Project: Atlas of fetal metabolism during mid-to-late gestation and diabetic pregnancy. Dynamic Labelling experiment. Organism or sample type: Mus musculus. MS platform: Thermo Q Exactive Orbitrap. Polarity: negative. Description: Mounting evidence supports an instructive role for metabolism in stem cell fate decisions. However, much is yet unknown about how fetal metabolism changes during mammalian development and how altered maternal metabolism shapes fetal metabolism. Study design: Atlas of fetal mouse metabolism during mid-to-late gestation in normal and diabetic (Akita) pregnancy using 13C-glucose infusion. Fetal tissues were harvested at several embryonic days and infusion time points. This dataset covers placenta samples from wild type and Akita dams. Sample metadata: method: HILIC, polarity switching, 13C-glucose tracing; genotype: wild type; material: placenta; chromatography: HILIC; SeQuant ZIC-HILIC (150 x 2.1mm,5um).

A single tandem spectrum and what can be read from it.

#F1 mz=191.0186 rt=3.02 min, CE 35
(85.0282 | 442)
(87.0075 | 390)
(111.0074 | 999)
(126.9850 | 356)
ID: Composition C6H7O7-; not identified further. The spectrum may be mixed.
